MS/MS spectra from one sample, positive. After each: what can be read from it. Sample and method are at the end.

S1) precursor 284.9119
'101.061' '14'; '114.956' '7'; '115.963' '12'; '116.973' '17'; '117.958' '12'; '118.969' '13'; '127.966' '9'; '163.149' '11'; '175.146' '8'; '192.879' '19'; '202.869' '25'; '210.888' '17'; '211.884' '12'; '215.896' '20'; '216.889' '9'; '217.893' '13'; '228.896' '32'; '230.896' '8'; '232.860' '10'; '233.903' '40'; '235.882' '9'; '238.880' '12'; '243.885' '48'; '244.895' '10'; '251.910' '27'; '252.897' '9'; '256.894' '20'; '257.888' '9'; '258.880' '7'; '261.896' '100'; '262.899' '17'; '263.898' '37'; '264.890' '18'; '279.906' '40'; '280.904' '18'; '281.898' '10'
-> Reads as inorganic or metal-containing ion. RT 9.3 min.

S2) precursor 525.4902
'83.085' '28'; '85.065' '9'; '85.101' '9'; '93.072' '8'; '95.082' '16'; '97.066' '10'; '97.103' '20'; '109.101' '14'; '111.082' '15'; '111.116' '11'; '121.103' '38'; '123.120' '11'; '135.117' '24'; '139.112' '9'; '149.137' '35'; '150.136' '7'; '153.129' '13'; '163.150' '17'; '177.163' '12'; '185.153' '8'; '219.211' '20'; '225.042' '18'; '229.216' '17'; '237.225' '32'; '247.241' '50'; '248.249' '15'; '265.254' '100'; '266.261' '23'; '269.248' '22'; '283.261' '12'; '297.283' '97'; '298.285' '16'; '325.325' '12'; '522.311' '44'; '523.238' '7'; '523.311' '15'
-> Tentative composition C33H65O4+. This scan alone may not settle the call. RT 9.3 min.

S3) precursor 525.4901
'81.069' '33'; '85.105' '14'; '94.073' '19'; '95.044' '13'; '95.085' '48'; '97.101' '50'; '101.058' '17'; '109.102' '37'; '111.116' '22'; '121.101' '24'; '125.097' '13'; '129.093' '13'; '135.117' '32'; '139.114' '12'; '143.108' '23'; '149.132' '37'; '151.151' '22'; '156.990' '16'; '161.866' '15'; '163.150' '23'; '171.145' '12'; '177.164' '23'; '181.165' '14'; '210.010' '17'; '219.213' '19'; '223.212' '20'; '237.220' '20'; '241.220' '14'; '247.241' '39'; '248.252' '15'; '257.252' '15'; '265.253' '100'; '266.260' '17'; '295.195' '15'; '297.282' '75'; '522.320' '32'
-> Tentative composition C33H65O4+. RT 9.2 min.

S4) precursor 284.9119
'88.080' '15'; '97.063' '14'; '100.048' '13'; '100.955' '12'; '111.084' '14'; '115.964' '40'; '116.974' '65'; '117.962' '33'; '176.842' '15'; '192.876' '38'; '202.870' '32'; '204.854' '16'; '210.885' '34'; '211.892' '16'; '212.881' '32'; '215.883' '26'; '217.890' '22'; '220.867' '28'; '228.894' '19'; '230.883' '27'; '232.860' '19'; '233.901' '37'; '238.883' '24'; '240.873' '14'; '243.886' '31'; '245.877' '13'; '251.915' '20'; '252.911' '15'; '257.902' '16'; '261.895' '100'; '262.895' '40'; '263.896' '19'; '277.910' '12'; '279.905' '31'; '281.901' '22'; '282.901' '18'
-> Reads as inorganic or metal-containing ion. RT 9.3 min.

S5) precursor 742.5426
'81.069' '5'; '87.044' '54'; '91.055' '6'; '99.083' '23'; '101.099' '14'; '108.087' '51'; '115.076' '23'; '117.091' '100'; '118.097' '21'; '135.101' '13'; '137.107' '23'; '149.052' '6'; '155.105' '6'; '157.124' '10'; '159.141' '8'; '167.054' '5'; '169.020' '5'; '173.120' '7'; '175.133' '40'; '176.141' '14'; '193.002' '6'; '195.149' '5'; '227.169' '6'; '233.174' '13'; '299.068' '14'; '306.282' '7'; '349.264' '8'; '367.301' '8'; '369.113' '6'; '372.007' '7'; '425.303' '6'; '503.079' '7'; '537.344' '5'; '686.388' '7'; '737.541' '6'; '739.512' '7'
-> Small ions: 157.124 C9H17O2+, 115.076 C6H11O2+, 91.055 C7H7+, 87.044 C4H7O2+. No confident formula. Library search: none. RT 9.3 min.

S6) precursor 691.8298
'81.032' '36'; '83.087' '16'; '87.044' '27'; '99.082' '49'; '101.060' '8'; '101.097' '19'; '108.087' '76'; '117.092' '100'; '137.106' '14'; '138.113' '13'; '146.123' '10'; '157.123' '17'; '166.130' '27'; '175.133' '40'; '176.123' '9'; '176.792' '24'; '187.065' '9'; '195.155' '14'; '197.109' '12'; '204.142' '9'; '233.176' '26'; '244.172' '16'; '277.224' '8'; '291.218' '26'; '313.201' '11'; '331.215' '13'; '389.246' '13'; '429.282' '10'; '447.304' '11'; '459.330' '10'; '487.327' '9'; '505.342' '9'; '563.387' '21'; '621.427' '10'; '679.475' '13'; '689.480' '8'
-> Small ions: 117.092 C6H13O2+, 101.097 C6H13O+, 83.087 C6H11+. No confident formula. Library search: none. RT 9.2 min.

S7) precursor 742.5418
'80.048' '8'; '87.045' '32' [C4H7O2+]; '99.081' '40' [C6H11O+]; '108.086' '34'; '115.075' '23'; '116.083' '9'; '117.091' '100' [C6H13O2+]; '118.093' '8'; '137.107' '19'; '155.111' '10'; '157.122' '19'; '166.090' '8'; '166.120' '8'; '172.105' '9'; '175.135' '67' [C9H19O3+]; '209.084' '11' [C14H11NO+•]; '233.179' '31' [C15H23NO+•]; '264.264' '8'; '267.123' '12'; '281.765' '8'; '285.006' '14'; '286.014' '8'; '289.196' '7'; '309.143' '9'; '326.972' '11'; '376.136' '7'; '404.765' '8'; '425.313' '13'; '429.088' '11'; '466.349' '10' [C27H49NO3P+]; '495.259' '9'; '503.125' '7'; '505.108' '8'; '534.532' '10'; '655.578' '9'; '685.428' '7'
-> Tentative composition C41H77NO8P+. RT 9.2 min.

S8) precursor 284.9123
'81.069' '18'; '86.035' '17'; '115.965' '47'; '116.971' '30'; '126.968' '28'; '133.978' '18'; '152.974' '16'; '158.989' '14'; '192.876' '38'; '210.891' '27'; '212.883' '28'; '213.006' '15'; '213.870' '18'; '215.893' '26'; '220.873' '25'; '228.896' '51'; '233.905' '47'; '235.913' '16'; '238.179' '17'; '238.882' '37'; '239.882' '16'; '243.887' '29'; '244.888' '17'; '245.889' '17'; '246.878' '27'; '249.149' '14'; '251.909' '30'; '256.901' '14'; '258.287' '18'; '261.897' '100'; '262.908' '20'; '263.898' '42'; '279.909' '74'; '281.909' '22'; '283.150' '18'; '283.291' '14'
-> Reads as inorganic or metal-containing ion. RT 9.2 min.

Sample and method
Source: Homo sapiens
Mass spectrometer: maXis
Sample: clinical group: rotavirus vaccine responder; material: stool; treatment: antibiotic use: Never; extract: 90% ethanol; cesarean delivery: No
Data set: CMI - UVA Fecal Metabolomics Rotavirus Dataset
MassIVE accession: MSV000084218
